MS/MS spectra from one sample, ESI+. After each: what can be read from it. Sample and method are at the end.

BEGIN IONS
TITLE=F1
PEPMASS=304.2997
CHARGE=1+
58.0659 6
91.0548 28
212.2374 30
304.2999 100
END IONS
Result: [M]+ of C21H38N; a weak lead is Benzododecinium, CCCCCCCCCCCC[N+](C)(C)Cc1ccccc1 or something close to it. Likely class: Benzene and substituted derivatives. (p = 0.53). Elutes at 16.2 min. Collision energy 30.
Structure candidates for C21H38N [M]+, most likely first: Benzododecinium, CCCCCCCCCCCC[N+](C)(C)Cc1ccccc1 0.53; not listed 0.47
Peaks: 58.0659 C3H8N+; 91.0548 C7H7+; 212.2374 C14H30N+; 304.2999 C21H38N+ (precursor)

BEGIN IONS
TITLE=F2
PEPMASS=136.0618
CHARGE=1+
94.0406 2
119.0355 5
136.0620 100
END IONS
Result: Ion formula C5H6N5+; adduct and structure open. (p = 1.00). Elutes at 21.8 min. Collision energy 30.
Peaks: 94.0406 C4H4N3+; 119.0355 C5H3N4+; 136.0620 C5H6N5+ (precursor)

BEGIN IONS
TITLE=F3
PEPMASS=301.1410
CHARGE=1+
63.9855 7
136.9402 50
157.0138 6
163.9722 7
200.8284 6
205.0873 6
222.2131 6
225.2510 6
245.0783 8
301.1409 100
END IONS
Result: Mass differences fit C4H8 to 245.0783. Low-mass fragments fit 157.0138 C6H5O5+. Elutes at 19.4 min. Collision energy 30.

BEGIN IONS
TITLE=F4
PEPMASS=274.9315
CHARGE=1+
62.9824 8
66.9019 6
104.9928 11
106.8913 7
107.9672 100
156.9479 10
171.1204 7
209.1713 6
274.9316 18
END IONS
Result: Reads as inorganic or metal-containing ion. A better scan would help confirm this. (p = 0.78). Elutes at 20.2 min. Collision energy 30.

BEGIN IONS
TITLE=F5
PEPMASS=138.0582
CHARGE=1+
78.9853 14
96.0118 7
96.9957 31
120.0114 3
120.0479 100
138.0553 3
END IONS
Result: Mass differences fit H2O to 120.0479, C3H9N to 78.9853. Elutes at 20.9 min. Collision energy 30.

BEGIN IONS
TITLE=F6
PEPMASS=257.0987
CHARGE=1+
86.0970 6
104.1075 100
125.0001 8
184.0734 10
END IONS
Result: No confident match or formula. Elutes at 11.7 min. Collision energy 30.

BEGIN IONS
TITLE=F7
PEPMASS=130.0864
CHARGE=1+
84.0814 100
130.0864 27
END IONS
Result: Tentatively Pipecolic acid, O=C(O)C1CCCCN1 (C6H11NO2, [M+H]+). Likely class: Carboxylic acids and derivatives. (p = 0.67). Elutes at 17.3 min. Collision energy 30.
Structure candidates for C6H11NO2 [M+H]+, most likely first: Pipecolic acid, O=C(O)C1CCCCN1 0.67; not listed 0.33
Peaks: 84.0814 C5H10N+; 130.0864 C6H12NO2+ (precursor)

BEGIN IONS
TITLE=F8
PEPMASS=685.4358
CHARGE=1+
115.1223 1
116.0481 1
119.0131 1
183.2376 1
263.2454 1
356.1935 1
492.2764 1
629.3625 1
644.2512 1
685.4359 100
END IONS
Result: Ion formula C42H63NaO4P+; adduct and structure open. This ion alone may not settle the call. Elutes at 15.1 min. Collision energy 30.

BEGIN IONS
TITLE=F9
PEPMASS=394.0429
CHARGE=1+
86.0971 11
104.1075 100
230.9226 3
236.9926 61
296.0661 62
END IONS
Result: Candidate ion formulas, none certain: C11H19NNaO9P2+ (score 0.60, explains 83%). If right, neutral C11H19NO9P2, [M+Na]+. If C11H19NNaO9P2+: main product ions: 296.0661 C11H16NNaO5P+, 104.1075 C5H14NO+, 86.0971 C5H12N+. Mass differences fit H3PO4 to 296.0661. Elutes at 12.0 min. Collision energy 30.

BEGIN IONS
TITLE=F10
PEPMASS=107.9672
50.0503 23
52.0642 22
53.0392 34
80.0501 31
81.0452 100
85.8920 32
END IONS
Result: Not annotated. Elutes at 19.2 min. Collision energy 30.

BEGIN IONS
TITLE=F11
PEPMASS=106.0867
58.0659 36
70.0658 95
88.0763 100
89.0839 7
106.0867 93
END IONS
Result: Tentatively Diethanolamine, OCCNCCO (C4H11NO2, [M+H]+). (p = 0.62). Elutes at 13.2 min. Collision energy 30.
Structure candidates for C4H11NO2 [M+H]+, most likely first: Diethanolamine, OCCNCCO 0.62; not listed 0.38
Peaks: 58.0659 C3H8N+; 70.0658 C4H8N+; 88.0763 C4H10NO+; 106.0867 C4H12NO2+ (precursor)

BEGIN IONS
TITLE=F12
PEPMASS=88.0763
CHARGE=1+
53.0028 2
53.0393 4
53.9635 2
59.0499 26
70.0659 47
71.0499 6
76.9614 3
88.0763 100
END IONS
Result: Likely formula C4H9NO ([M+H]+, ion C4H10NO+). (p = 0.86). Elutes at 13.2 min. Collision energy 30.
Structure candidates for C4H9NO [M+H]+, most likely first: 3-aminobut-3-en-2-ol, C=C(N)C(C)O 0.12; 1-aminobut-3-en-1-ol, C=CCC(N)O 0.04; 2-methylazetidin-2-ol, CC1(O)CCN1 0.04; not listed 0.80
Peaks: 53.0393 C4H5+; 59.0499 C3H7O+; 70.0659 C4H8N+; 71.0499 C4H7O+; 88.0763 C4H10NO+ (precursor)

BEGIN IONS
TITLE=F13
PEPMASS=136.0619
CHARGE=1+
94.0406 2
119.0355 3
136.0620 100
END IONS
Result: Ion formula C5H6N5+; adduct and structure open. (p = 1.00). Elutes at 20.2 min. Collision energy 30.
Peaks: 94.0406 C4H4N3+; 119.0355 C5H3N4+; 136.0620 C5H6N5+ (precursor)

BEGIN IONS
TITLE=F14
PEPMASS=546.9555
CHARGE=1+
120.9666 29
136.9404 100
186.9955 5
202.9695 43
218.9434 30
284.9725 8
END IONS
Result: Reads as inorganic or metal-containing ion. (p = 0.80). Elutes at 12.2 min. Collision energy 30.

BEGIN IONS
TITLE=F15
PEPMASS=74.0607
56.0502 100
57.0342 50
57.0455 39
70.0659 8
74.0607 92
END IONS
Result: Ion formula probably C3H8NO+. (p = 0.89) The spectrum may be mixed. Elutes at 21.8 min. Collision energy 30.
Structure candidates for C3H7NO [M+H]+, most likely first: 2-aminoprop-2-en-1-ol, C=C(N)CO 0.15; N-Methylacetamide, CNC(C)=O 0.11; Propanamide, CCC(N)=O 0.09; 3-aminoprop-2-en-1-ol, NC=CCO 0.08; Aminoacetone, CC(=O)CN 0.07; not listed 0.50
Peaks: 56.0502 C3H6N+; 57.0342 C3H5O+; 74.0607 C3H8NO+ (precursor)

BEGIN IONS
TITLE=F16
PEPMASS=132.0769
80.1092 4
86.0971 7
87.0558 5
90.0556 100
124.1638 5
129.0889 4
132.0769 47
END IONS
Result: Likely Creatine, CN(CC(=O)O)C(=N)N (C4H9N3O2, [M+H]+). Likely class: Carboxylic acids and derivatives. (p = 0.87). Elutes at 15.7 min. Collision energy 30.
Structure candidates for C4H9N3O2 [M+H]+, most likely first: Creatine, CN(CC(=O)O)C(=N)N 0.87; not listed 0.13
Peaks: 87.0558 C3H7N2O+; 90.0556 C3H8NO2+; 132.0769 C4H10N3O2+ (precursor)

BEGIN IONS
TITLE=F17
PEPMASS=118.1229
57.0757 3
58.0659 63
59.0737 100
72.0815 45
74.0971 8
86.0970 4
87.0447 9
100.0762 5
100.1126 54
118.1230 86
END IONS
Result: [M+H]+ of C6H15NO; a weak lead is N,N-Diethylethanolamine, CCN(CC)CCO or something close to it. Likely class: Organonitrogen compounds. (p = 0.62) The spectrum may be mixed. Elutes at 16.9 min. Collision energy 30.
Structure candidates for C6H15NO [M+H]+, most likely first: N,N-Diethylethanolamine, CCN(CC)CCO 0.43; not listed 0.57
Peaks: 58.0659 C3H8N+; 72.0815 C4H10N+; 74.0971 C4H12N+; 86.0970 C5H12N+; 100.1126 C6H14N+; 118.1230 C6H16NO+ (precursor)

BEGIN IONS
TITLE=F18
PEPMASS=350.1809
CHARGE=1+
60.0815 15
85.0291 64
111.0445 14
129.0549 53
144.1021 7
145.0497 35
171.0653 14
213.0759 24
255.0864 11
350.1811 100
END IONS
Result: Tentatively the lipid CAR 8:1;O4 (C15H27NO8, [M+H]+). (p = 0.64). Elutes at 11.6 min. Collision energy 30.
Peaks: 60.0815 C3H10N+; 85.0291 C4H5O2+; 111.0445 C6H7O2+; 129.0549 C6H9O3+; 144.1021 C7H14NO2+; 145.0497 C6H9O4+; 171.0653 C8H11O4+; 255.0864 C12H15O6+; 350.1811 C15H28NO8+ (precursor)

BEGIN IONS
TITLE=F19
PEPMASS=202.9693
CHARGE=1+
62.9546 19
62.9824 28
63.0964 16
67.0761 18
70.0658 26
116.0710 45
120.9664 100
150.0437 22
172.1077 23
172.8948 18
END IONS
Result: Reads as salt cluster ion (C2H6O6PNa2+). A better scan would help confirm this. (p = 0.93). Elutes at 18.5 min. Collision energy 30.

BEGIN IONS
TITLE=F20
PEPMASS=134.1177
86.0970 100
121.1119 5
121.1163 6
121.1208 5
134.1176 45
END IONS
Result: Ion formula C6H16NO2+; adduct and structure open. Likely class: Organonitrogen compounds. A better scan would help confirm this. (p = 0.98). Elutes at 12.8 min. Collision energy 30.
Peaks: 86.0970 C5H12N+; 134.1176 C6H16NO2+ (precursor)

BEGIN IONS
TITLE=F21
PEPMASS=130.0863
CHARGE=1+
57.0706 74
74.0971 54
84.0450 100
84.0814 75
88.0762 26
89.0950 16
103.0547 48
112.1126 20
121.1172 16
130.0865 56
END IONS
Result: Likely formula C6H11NO2 ([M+H]+, ion C6H12NO2+). (p = 0.89) The spectrum may be mixed. Elutes at 22.5 min. Collision energy 30.
Structure candidates for C6H11NO2 [M+H]+, most likely first: Pipecolic acid, O=C(O)C1CCCCN1 0.20; cycloleucine, NC1(C(=O)O)CCCC1 0.04; 2-imino-3-methylpentanoic acid, CCC(C)C(=N)C(=O)O 0.04; N-(2-methylpropyl)-2-oxoacetamide, CC(C)CNC(=O)C=O 0.03; not listed 0.69
Peaks: 57.0706 C4H9+; 74.0971 C4H12N+; 84.0450 C4H6NO+; 84.0814 C5H10N+; 88.0762 C4H10NO+; 130.0865 C6H12NO2+ (precursor)

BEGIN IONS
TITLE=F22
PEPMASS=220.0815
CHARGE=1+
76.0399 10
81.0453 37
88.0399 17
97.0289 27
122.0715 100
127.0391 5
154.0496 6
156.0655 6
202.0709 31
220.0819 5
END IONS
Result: Ion formula C8H14NO6+; adduct and structure open. Some main peaks are unassigned, so the spectrum may be mixed. Elutes at 11.4 min. Collision energy 30.

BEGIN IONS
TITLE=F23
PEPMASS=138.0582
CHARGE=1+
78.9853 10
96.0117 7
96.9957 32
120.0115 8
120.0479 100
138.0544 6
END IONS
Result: Mass differences fit H2O to 120.0479, C3H9N to 78.9853. Elutes at 15.1 min. Collision energy 30.

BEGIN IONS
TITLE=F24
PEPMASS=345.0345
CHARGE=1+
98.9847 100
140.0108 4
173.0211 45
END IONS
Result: No annotation. Elutes at 11.3 min. Collision energy 30.

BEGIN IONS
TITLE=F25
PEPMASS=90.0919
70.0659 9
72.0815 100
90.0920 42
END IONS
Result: Mass differences fit H2O to 72.0815. Low-mass fragments fit 72.0815 C4H10N+. Elutes at 20.2 min. Collision energy 30.

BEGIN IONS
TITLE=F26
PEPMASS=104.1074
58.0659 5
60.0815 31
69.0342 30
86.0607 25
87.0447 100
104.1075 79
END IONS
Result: Ion formula C5H14NO+; adduct and structure open. May be an in-source fragment. Some main peaks are unassigned, so the spectrum may be mixed. The spectrum may be mixed. Elutes at 11.4 min. Collision energy 30.

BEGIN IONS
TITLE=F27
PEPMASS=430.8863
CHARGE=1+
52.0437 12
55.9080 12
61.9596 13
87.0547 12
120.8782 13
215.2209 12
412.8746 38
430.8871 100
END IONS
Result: Reads as inorganic or metal-containing ion. (p = 0.65). Elutes at 20.0 min. Collision energy 30.

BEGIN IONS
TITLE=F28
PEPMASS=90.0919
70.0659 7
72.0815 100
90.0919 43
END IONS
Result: Mass differences fit H2O to 72.0815. Low-mass fragments fit 72.0815 C4H10N+. Elutes at 16.3 min. Collision energy 30.

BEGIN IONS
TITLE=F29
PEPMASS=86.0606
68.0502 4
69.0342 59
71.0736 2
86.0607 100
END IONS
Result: Mass differences fit NH3 to 69.0342. Low-mass fragments fit 69.0342 C4H5O+, 68.0502 C4H6N+. Elutes at 11.3 min. Collision energy 30.

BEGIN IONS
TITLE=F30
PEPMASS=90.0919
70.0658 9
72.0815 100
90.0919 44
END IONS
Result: Mass differences fit H2O to 72.0815. Low-mass fragments fit 72.0815 C4H10N+. Elutes at 15.6 min. Collision energy 30.

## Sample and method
Organism: Mus musculus
Mass spectrometer: Thermo Q Exactive HF-X Orbitrap
Study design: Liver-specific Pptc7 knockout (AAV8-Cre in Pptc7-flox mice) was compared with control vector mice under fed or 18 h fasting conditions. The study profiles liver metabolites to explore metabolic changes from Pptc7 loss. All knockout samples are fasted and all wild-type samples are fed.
Treatment: fed (control)
Genotype: wild type
Material: Liver
Extract: acetonitrile/methanol/water 4/4/2
Method: HILIC positive mode
Study: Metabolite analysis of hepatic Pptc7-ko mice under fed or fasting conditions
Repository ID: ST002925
